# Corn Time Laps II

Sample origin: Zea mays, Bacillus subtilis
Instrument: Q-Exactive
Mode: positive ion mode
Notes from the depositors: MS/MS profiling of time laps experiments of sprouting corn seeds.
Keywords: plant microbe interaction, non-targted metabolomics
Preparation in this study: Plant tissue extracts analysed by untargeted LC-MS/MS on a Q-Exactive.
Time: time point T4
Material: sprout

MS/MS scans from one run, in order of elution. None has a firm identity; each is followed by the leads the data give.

{"SpectrumId": 1, "Precursor": 250.1178, "PrecursorCharge": "1+", "RetentionTimeS": 33, "ions": [[250.1184,1000,"precursor"],[240.0543,162],[233.0920,214,"C12H13N2O3+ loss of NH3"],[232.1544,182],[222.0439,350],[221.0924,51,"C11H13N2O3+ loss of CH3N"],[218.0920,28,"C11H12N3O2+ loss of CH4O"],[214.1434,34],[207.1128,30,"C11H15N2O2+ loss of HNCO"],[207.0766,301,"C10H11N2O3+ loss of C2H5N"],[205.0971,199,"C11H13N2O2+ loss of CH3NO"],[205.0610,68,"C10H9N2O3+ loss of C2H7N"],[204.0327,26],[196.0646,44],[193.0608,31,"C9H9N2O3+ loss of C3H7N"],[190.1002,46],[190.0499,69,"C10H8NO3+ loss of C2H8N2"],[179.0815,40,"C9H11N2O2+ loss of C3H5NO"],[178.0863,611,"C10H12NO2+ loss of C2H4N2O"],[178.0538,134],[176.0917,26],[176.0708,109,"C10H10NO2+ loss of C2H6N2O"],[176.0386,34],[166.0864,29,"C9H12NO2+ loss of C3H4N2O"],[164.0707,69,"C9H10NO2+ loss of C3H6N2O"],[152.0706,104,"C8H10NO2+ loss of C4H6N2O"],[150.0550,381,"C8H8NO2+ loss of C4H8N2O"],[139.0625,37],[138.0549,48,"C7H8NO2+ loss of C5H8N2O"],[136.0618,110],[133.0649,30,"C9H9O+ loss of C3H7N3O2"],[101.0710,64,"C4H9N2O+ loss of C8H7NO2"],[85.0761,238,"C4H9N2+ loss of C8H7NO3"],[85.0397,33,"C3H5N2O+ loss of C9H11NO2"]]}
ID: Ion formula probably C12H16N3O3+. A better scan would help confirm this. Estimated probability 0.73.

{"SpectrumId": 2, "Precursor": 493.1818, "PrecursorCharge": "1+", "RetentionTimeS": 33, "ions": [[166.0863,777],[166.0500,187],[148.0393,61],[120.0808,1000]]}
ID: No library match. Formula candidates: C23H29N2O10+, score 0.72. Under C23H29N2O10+: assigned ions: 166.0863 C9H12NO2+, 166.0500 C8H8NO3+, 148.0393 C8H6NO2+, 120.0808 C8H10N+.

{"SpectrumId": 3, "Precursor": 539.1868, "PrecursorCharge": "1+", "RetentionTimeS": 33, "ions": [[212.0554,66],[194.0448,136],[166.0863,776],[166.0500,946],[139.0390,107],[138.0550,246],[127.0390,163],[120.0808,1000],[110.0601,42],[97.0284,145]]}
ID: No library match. Formula candidates: C24H31N2O12+, score 0.57. Under C24H31N2O12+: peaks explained: 212.0554 C9H10NO5+, 194.0448 C9H8NO4+, 166.0863 C9H12NO2+, 166.0500 C8H8NO3+, 139.0390 C7H7O3+, 138.0550 C7H8NO2+, 127.0390 C6H7O3+, 120.0808 C8H10N+, 110.0601 C6H8NO+, 97.0284 C5H5O2+.

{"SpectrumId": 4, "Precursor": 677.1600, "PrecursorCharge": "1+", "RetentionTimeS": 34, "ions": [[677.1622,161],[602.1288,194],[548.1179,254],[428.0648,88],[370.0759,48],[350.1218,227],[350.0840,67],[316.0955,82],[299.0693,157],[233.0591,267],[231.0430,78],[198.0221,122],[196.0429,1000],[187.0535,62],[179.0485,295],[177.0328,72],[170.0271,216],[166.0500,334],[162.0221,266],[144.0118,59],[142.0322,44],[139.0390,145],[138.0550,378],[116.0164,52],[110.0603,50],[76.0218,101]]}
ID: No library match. No formula scored well. Losses from the precursor: C2H5NO2 to 602.1288, C5H7NO3 to 548.1179. Fragments with one fitting formula: 139.0390 C7H7O3+, 138.0550 C7H8NO2+.

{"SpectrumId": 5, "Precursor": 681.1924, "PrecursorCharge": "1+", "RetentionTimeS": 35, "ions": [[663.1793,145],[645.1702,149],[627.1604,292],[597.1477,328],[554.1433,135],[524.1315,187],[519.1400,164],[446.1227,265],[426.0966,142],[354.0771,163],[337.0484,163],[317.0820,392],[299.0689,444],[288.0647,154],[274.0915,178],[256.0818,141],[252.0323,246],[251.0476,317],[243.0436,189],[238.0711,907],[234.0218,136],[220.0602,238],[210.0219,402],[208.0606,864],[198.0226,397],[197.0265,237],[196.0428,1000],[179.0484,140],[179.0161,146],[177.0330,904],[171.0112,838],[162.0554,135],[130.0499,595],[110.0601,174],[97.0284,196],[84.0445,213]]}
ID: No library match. No formula scored well. Losses from the precursor: 2 H2O to 645.1702, 3 H2O to 627.1604, C6H10O5 to 519.1400. Fragments with one fitting formula: 130.0499 C5H8NO3+, 110.0601 C6H8NO+, 97.0284 C5H5O2+, 84.0445 C4H6NO+.

{"SpectrumId": 6, "Precursor": 519.1392, "PrecursorCharge": "1+", "RetentionTimeS": 35, "ions": [[446.1227,197,"C17H24N3O9S+ loss of C2H3NO2"],[426.0967,78,"C17H20N3O8S+ loss of C2H7NO3"],[371.0908,200,"C15H19N2O7S+ loss of C4H8N2O4"],[354.0757,62,"C14H16N3O6S+ loss of C5H11NO5"],[337.0484,74,"C14H13N2O6S+ loss of C5H14N2O5"],[317.0806,266,"C12H17N2O6S+"],[308.0909,104],[306.0747,102],[300.0530,135,"C12H14NO6S+"],[299.0691,245,"C12H15N2O5S+"],[288.0645,84],[252.0326,59,"C11H10NO4S+"],[251.0482,222],[234.0220,62,"C11H8NO3S+"],[233.0590,109],[231.0434,104],[210.0219,265,"C9H8NO3S+"],[199.0714,59,"C8H11N2O4+"],[198.0219,268,"C8H8NO3S+"],[197.0266,148,"C9H9O3S+"],[196.0427,613,"C9H10NO2S+"],[179.0485,245],[179.0161,116,"C9H7O2S+"],[177.0329,771],[171.0111,1000,"C7H7O3S+"],[170.0269,74,"C7H8NO2S+"],[166.0499,61,"C8H8NO3+"],[162.0220,127,"C5H8NO3S+"],[149.0379,55],[139.0390,83,"C7H7O3+"],[131.0451,91,"C4H7N2O3+"],[130.0499,306,"C5H8NO3+"],[129.0658,108,"C5H9N2O2+"],[84.0445,102,"C4H6NO+"],[76.0395,71,"C2H6NO2+"],[76.0218,78,"C2H6NS+"]]}
ID: C19H27N4O11S+; most likely C19H26N4O11S as [M+H]+. No structure assigned. Estimated probability 0.81.

{"SpectrumId": 7, "Precursor": 347.0905, "PrecursorCharge": "1+", "RetentionTimeS": 38, "ions": [[297.0536,63,"C12H13N2O5S+ loss of CH6O2"],[251.0482,50,"C11H11N2O3S+ loss of C2H8O4"],[242.0480,567,"C10H12NO4S+ loss of C3H7NO3"],[210.0220,197,"C9H8NO3S+ loss of C4H11NO4"],[198.0218,130,"C8H8NO3S+ loss of C5H11NO4"],[196.0427,640,"C9H10NO2S+ loss of C4H9NO5"],[185.1003,42,"C10H17OS+ loss of C3H2N2O6"],[170.0270,754,"C7H8NO2S+ loss of C6H11NO5"],[168.0292,1000,"C7H6NO4+ loss of C6H13NO3S"],[166.0497,134,"C8H8NO3+ loss of C5H11NO4S"],[150.0550,75,"C8H8NO2+ loss of C5H11NO5S"],[142.0320,134,"C6H8NOS+"],[138.0549,125,"C7H8NO2+"],[127.0387,48,"C6H7O3+"],[125.0598,45,"C7H9O2+"],[97.0282,50,"C5H5O2+"],[85.0285,142,"C4H5O2+"]]}
ID: C13H19N2O7S+; most likely C13H18N2O7S as [M+H]+. No structure assigned. Estimated probability 0.82.

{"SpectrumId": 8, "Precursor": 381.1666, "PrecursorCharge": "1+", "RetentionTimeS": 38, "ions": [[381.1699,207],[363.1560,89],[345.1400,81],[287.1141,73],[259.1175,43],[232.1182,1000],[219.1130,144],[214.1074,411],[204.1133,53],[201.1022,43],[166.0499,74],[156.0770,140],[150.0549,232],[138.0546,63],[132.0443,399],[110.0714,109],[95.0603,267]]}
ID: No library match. No formula scored well. Losses from the precursor: C6H10O5 to 219.1130. Fragments with one fitting formula: 156.0770 C6H10N3O2+, 110.0714 C5H8N3+, 95.0603 C5H7N2+.

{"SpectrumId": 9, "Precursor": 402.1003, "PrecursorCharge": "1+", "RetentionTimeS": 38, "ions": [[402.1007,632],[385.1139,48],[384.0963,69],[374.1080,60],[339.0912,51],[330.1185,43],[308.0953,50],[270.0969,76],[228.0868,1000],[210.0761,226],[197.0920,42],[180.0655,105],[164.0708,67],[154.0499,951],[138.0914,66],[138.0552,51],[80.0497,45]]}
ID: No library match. Formula candidates: C14H21NNaO11+, score 0.49; C20H20NO6S+, score 0.43. Fragments with one fitting formula: 154.0499 C7H8NO3+, 138.0914 C8H12NO+, 138.0552 C7H8NO2+.

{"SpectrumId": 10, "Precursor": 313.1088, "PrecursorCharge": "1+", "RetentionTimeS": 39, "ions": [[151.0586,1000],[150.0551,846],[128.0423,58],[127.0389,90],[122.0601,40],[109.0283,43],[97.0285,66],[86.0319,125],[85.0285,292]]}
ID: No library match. No formula scored well. Fragments with one fitting formula: 127.0389 C6H7O3+, 97.0285 C5H5O2+, 85.0285 C4H5O2+.

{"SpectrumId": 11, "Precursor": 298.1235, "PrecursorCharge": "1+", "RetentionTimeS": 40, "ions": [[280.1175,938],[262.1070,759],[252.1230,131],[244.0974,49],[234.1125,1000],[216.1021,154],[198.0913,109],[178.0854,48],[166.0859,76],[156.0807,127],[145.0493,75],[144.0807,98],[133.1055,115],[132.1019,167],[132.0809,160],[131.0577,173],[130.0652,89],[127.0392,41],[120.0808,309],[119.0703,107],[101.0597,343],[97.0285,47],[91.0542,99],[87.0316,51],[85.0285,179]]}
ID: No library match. No formula scored well. Fragments with one fitting formula: 144.0807 C10H10N+, 132.1019 C6H14NO2+, 132.0809 C9H10N+, 130.0652 C9H8N+, 120.0808 C8H10N+, 119.0703 C5H11O3+, 101.0597 C5H9O2+, 91.0542 C7H7+, 85.0285 C4H5O2+.

{"SpectrumId": 12, "Precursor": 219.1100, "PrecursorCharge": "1+", "RetentionTimeS": 40, "ions": [[219.1131,1000,"precursor"],[201.1022,119,"C12H13N2O+ loss of H2O"],[191.1177,164,"C11H15N2O+ loss of CO"],[187.0238,10],[174.0918,10,"C11H12NO+ loss of CH3NO"],[162.0914,106,"C10H12NO+ loss of C2H3NO"],[160.0760,76,"C10H10NO+ loss of C2H5NO"],[159.0288,224],[145.0759,15,"C9H9N2+ loss of C3H6O2"],[132.1015,11],[131.0338,19],[122.0601,93,"C7H8NO+ loss of C5H7NO"],[116.0123,18],[107.0068,9],[103.0390,132],[87.0441,31,"C4H7O2+ loss of C8H8N2"],[86.0965,11],[82.0653,61,"C5H8N+ loss of C7H7NO2"],[75.0443,70,"C3H7O2+ loss of C9H8N2"]]}
ID: C12H15N2O2+; most likely C12H14N2O2 as [M+H]+. No structure assigned. Estimated probability 0.71.
Ranked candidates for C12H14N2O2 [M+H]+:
  Rogletimide, CCC1(c2ccncc2)CCC(=O)NC1=O: 0.21
  other: 0.79

{"SpectrumId": 13, "Precursor": 292.2013, "PrecursorCharge": "1+", "RetentionTimeS": 40, "ions": [[292.2014,1000,"precursor"],[275.1751,195,"C16H23N2O2+ loss of NH3"],[218.1178,231,"C13H16NO2+ loss of C3H10N2"],[204.1021,108,"C12H14NO2+ loss of C4H12N2"],[147.0441,763,"C9H7O2+ loss of C7H19N3"],[146.1652,76,"C7H20N3+ loss of C9H6O2"],[133.0496,49],[129.1387,72,"C7H17N2+ loss of C9H9NO2"],[112.1120,92,"C7H14N+ loss of C9H12N2O2"]]}
ID: Tentatively p-Coumaroyl spermidine, NCCCNCCCCNC(=O)C=Cc1ccc(O)cc1 (C16H25N3O2, [M+H]+). Likely class: Benzene and substituted derivatives. Estimated probability 0.68.
Ranked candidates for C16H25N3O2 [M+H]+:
  p-Coumaroyl spermidine, NCCCNCCCCNC(=O)C=Cc1ccc(O)cc1: 0.68
  other: 0.32

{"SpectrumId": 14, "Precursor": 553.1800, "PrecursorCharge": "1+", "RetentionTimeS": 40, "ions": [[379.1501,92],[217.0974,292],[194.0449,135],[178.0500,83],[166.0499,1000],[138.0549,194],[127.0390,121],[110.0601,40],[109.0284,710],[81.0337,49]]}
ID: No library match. No formula scored well. Fragments with one fitting formula: 138.0549 C7H8NO2+, 127.0390 C6H7O3+, 109.0284 C6H5O2+.

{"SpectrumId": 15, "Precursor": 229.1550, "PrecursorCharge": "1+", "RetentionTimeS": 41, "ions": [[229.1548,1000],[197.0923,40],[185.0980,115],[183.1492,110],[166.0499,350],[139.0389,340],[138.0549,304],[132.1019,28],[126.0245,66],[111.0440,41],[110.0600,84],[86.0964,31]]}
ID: Composition C11H21N2O3+; not identified further. A better scan would help confirm this.

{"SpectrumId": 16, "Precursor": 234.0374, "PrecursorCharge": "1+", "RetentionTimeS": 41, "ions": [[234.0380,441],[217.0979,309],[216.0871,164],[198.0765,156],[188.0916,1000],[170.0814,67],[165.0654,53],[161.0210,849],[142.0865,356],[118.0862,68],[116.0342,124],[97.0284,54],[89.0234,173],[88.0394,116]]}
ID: Composition C9H9NNaO5+; not identified further. Another ion of the same compound would help confirm this. Much of the strong signal is not assigned to this ion.
